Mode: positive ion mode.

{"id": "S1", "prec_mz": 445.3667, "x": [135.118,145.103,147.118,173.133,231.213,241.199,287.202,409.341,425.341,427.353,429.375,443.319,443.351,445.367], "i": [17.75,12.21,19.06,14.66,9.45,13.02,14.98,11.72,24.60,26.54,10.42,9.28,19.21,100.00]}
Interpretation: Best ion formula, uncertain: C29H49O3+. Retention 7.9 min.

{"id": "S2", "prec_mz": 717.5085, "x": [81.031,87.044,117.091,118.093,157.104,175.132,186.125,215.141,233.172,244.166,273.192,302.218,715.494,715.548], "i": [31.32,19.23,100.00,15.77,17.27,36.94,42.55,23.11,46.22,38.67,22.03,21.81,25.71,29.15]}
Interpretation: By mass alone: 87.044 C4H7O2+. Formula: undetermined. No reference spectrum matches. Retention 8.2 min.

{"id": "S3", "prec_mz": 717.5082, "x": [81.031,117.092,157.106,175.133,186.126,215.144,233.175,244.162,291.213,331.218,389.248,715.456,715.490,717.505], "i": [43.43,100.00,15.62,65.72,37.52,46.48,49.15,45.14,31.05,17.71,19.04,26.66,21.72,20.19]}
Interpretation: Formula: undetermined. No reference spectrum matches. Retention 8.2 min.

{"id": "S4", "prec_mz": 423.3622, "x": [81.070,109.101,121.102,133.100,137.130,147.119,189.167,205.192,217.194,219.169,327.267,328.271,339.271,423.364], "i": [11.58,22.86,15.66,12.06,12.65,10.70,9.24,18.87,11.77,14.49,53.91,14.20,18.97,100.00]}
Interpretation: C30H47O+; most likely C30H46O as [M+H]+. No structure assigned. Retention 8.4 min.

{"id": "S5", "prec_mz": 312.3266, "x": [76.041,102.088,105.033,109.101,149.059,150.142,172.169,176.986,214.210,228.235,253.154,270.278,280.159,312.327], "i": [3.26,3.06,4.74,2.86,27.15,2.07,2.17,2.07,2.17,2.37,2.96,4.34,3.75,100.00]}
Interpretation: Best ion formula, uncertain: C20H42NO+. A better scan would help confirm this. Retention 8.3 min.

{"id": "S6", "prec_mz": 338.3419, "x": [83.086,95.084,97.102,100.076,109.101,114.091,135.116,142.123,170.154,226.216,303.305,321.315,322.317,338.342], "i": [5.56,2.42,3.91,4.05,2.27,2.44,3.48,2.51,2.31,2.57,5.07,13.17,3.51,100.00], "assignment": ["C6H11+","","C7H13+","C5H10NO+","C8H13+","C6H12NO+","","C8H16NO+","C10H20NO+","C14H28NO+","C22H39+ (loss of H2O + NH3)","C22H41O+ (loss of NH3)","","C22H44NO+ precursor"]}
Interpretation: A weak lead: FA 22:1 amide, C22H43NO, [M+H]+. (p = 0.50). Retention 8.3 min.

{"id": "S7", "prec_mz": 381.3515, "x": [81.071,95.088,109.102,131.087,133.102,135.116,145.102,147.115,157.102,159.117,173.131,213.165,233.227,381.351], "i": [7.67,4.88,5.40,5.40,12.70,4.21,16.80,4.88,4.07,12.76,8.63,4.30,4.07,100.00], "assignment": ["C6H9+","","","","C10H13+","C10H15+","C11H13+","","","C12H15+","","","C17H29+","C28H45+ precursor"]}
Interpretation: Best ion formula, uncertain: C28H45+. A better scan would help confirm this. (p = 0.90). Retention 8.1 min.

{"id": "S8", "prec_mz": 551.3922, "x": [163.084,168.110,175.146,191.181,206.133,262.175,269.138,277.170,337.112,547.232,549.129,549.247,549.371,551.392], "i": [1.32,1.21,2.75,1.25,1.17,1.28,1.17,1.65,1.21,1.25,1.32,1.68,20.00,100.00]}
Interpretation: Best ion formula, uncertain: C32H55O7+. A better scan would help confirm this. Retention 8.2 min.

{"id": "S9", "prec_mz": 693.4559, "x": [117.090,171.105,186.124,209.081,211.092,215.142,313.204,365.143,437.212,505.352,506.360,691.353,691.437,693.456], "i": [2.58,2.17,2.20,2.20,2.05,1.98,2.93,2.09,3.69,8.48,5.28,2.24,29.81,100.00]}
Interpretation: The ion is C37H66NaO10+. A better scan would help confirm this. Retention 8.1 min.

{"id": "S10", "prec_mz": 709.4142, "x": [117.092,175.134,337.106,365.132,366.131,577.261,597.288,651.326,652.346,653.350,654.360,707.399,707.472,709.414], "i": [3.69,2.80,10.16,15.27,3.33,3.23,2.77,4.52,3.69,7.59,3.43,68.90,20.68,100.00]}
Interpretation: Precursor loses C4H8 to 653.350. By mass alone: 117.092 C6H13O2+. Formula: undetermined. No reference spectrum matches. Retention 8.3 min.

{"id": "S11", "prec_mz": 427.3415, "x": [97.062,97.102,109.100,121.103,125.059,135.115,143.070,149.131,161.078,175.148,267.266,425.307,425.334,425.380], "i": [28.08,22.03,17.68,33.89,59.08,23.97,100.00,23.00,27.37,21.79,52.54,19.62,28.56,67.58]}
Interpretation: Best ion formula, uncertain: C25H47O5+. Retention 8.2 min.

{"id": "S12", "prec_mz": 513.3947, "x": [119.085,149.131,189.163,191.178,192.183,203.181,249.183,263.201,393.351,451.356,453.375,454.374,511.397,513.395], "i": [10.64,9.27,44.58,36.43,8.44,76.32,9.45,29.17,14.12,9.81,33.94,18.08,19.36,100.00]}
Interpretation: The ion is C33H53O4+. A better scan would help confirm this. Retention 7.9 min.

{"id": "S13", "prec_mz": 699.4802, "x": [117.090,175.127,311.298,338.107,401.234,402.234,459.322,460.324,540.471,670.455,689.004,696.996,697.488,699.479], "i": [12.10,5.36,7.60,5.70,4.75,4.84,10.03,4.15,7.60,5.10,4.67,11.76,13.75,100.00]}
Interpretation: Best ion formula, uncertain: C40H68NaO8+. Another ion of the same compound would help confirm this. Retention 8.0 min.

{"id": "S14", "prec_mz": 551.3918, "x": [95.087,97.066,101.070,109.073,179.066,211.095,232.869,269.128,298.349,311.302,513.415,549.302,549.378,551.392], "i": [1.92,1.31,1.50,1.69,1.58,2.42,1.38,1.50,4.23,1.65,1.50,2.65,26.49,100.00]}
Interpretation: Best ion formula, uncertain: C30H56NaO7+. A better scan would help confirm this. Retention 8.2 min.

{"id": "S15", "prec_mz": 395.3678, "x": [81.070,107.085,109.100,123.115,131.085,133.101,145.101,147.118,157.104,159.117,173.132,201.165,393.297,395.368], "i": [13.59,5.15,3.85,3.85,3.22,11.25,16.69,8.37,3.67,17.96,5.46,3.23,4.08,100.00], "assignment": ["C6H9+","C8H11+","","","C10H11+","C10H13+","C11H13+","C11H15+","","C12H15+","C13H17+","","","C29H47+ precursor"]}
Interpretation: Best ion formula, uncertain: C29H47+. Class: Steroids and steroid derivatives. (p = 0.88). Retention 8.3 min.
Possible structures (probability): Ikshusterol, CCC(CCC(C)C1CCC2C3C(O)C=C4CC(O)CCC4(C)C3CCC12C)C(C)C as [M+H-2H2O]+: 0.19; Stigmast-4-ene-3,6-diol, CCC(CCC(C)C1CCC2C3CC(O)C4=CC(O)CCC4(C)C3CCC12C)C(C)C as [M+H-2H2O]+: 0.04; CCC(CCC(C)C1CCC2C3C=CC4=CC=CCC4(C)C3CCC12C)C(C)C as [M+H]+: 0.04; none of these: 0.73

{"id": "S16", "prec_mz": 395.3675, "x": [81.070,85.102,95.086,131.086,133.101,145.101,147.117,157.101,159.117,173.133,199.148,241.196,255.210,395.367], "i": [8.33,3.13,3.02,3.68,9.71,15.06,7.60,3.96,14.21,6.06,3.20,3.24,3.68,100.00], "assignment": ["C6H9+","C6H13+","C7H11+","C10H11+","C10H13+","C11H13+","C11H15+","C12H13+","C12H15+","C13H17+","C15H19+","","C19H27+","C29H47+ precursor"]}
Interpretation: Best ion formula, uncertain: C29H47+. Class: Steroids and steroid derivatives. (p = 0.88). Retention 8.4 min.
Possible structures (probability): Ikshusterol, CCC(CCC(C)C1CCC2C3C(O)C=C4CC(O)CCC4(C)C3CCC12C)C(C)C as [M+H-2H2O]+: 0.19; Stigmast-4-ene-3,6-diol, CCC(CCC(C)C1CCC2C3CC(O)C4=CC(O)CCC4(C)C3CCC12C)C(C)C as [M+H-2H2O]+: 0.04; CCC(CCC(C)C1CCC2C3C=CC4=CC=CCC4(C)C3CCC12C)C(C)C as [M+H]+: 0.04; none of these: 0.73

{"id": "S17", "prec_mz": 381.3523, "x": [81.070,85.102,97.103,107.086,109.103,131.086,133.100,145.101,147.116,157.102,159.117,161.133,275.273,381.352], "i": [8.22,3.91,4.21,2.71,2.99,3.88,8.38,11.98,9.38,3.62,12.02,3.39,2.61,100.00], "assignment": ["C6H9+","C6H13+","","C8H11+","","C10H11+","","C11H13+","C11H15+","","C12H15+","C12H17+","C20H35+","C28H45+ precursor"]}
Interpretation: C28H45+; most likely C28H48O2 as [M+H-2H2O]+. No structure assigned. Class: Steroids and steroid derivatives. (p = 0.80). Retention 8.1 min.
Possible structures for C28H48O2 [M+H-2H2O]+ (probability): CC(C)C(C)CCC(C)C1CCC2C3C(O)C=C4CC(O)CCC4(C)C3CCC12C: 0.10; none of these: 0.90

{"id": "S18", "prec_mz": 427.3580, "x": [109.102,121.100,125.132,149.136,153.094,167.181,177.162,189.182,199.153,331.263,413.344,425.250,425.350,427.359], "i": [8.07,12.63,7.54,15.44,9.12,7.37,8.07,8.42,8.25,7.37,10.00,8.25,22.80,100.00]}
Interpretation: By mass alone: 125.132 C9H17+. Formula: undetermined. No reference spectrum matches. Retention 7.9 min.

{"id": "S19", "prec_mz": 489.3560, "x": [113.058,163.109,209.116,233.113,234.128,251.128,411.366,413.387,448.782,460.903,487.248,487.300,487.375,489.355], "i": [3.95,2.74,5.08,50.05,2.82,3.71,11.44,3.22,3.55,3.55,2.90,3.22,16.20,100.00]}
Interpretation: Best ion formula, uncertain: C30H49O5+. A better scan would help confirm this. Retention 8.3 min.

{"id": "S20", "prec_mz": 338.3413, "x": [83.086,97.101,111.079,111.121,121.101,128.105,142.124,149.135,156.137,163.149,268.267,303.303,321.314,338.342], "i": [12.33,10.20,4.95,3.89,4.19,7.32,3.99,3.69,5.16,6.21,5.20,7.48,20.72,100.00], "assignment": ["C6H11+","C7H13+","","","C9H13+","","","","C9H18NO+","C12H19+","","C22H39+ (loss of H2O + NH3)","C22H41O+ (loss of NH3)","C22H44NO+ precursor"]}
Interpretation: Probably FA 22:1 amide, C22H43NO, as [M+H]+. (p = 0.75). Retention 8.3 min.

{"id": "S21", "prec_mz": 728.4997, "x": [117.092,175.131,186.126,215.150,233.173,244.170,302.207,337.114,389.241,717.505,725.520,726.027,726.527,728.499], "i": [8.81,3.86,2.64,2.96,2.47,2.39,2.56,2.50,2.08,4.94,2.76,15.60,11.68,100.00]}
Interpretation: By mass alone: 117.092 C6H13O2+. Formula: undetermined. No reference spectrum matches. Retention 8.2 min.

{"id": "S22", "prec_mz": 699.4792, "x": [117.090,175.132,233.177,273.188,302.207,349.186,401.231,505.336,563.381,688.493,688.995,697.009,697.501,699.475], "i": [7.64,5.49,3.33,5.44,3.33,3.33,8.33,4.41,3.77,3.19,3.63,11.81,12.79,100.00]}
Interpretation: Best ion formula, uncertain: C40H68NaO8+. Another ion of the same compound would help confirm this. Retention 8.0 min.

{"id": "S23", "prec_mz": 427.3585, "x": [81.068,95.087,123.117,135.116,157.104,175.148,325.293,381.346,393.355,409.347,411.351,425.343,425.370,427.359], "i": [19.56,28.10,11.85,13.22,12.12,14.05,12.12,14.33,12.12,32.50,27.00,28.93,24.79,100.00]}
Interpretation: Best ion formula, uncertain: C29H47O2+. Retention 8.3 min.

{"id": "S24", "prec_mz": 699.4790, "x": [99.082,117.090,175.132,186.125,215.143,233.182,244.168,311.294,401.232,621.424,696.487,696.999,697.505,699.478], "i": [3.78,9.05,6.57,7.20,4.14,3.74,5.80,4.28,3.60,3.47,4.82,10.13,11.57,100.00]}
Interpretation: Best ion formula, uncertain: C40H68NaO8+. Another ion of the same compound would help confirm this. Retention 8.0 min.

{"id": "S25", "prec_mz": 671.4739, "x": [125.098,171.103,189.114,227.128,228.134,397.221,398.222,415.232,416.236,483.372,484.368,653.462,654.468,671.467], "i": [17.41,21.56,25.27,100.00,15.93,57.62,12.89,59.62,20.37,54.05,14.44,36.82,20.23,12.22], "assignment": ["","","","C12H19O4+","","C21H33O7+","","C21H35O8+","","","","C37H65O9+ (loss of H2O)","C37H66O9+•","C37H67O10+ precursor"]}
Interpretation: Best ion formula, uncertain: C37H67O10+. Retention 8.1 min.

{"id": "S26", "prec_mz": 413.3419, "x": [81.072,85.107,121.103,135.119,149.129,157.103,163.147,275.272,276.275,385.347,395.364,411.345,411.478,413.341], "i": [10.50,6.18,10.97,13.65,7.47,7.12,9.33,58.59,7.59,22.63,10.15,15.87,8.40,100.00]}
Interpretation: The ion is C28H45O2+. Retention 7.9 min.

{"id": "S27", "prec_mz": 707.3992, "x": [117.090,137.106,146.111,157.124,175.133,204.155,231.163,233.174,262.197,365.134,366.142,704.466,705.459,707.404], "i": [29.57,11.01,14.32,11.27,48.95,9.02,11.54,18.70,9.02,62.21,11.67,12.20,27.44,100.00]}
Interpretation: By mass alone: 137.106 C8H13N2+. Formula: undetermined. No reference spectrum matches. Retention 8.2 min.

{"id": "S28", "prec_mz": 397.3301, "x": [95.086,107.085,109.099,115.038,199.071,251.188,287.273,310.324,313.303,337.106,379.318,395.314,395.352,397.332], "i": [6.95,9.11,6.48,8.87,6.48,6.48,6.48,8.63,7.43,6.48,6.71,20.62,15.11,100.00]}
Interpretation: Best ion formula, uncertain: C24H45O4+. Retention 8.0 min.

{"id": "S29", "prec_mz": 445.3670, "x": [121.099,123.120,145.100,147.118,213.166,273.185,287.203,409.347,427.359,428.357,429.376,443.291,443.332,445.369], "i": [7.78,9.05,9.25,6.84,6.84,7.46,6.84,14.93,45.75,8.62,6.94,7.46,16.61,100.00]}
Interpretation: Best ion formula, uncertain: C29H49O3+. Retention 7.9 min.

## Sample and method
Organism or sample type: Homo sapiens
Acquired on: maXis
Material: feces
Study: Danone fermentation study
MassIVE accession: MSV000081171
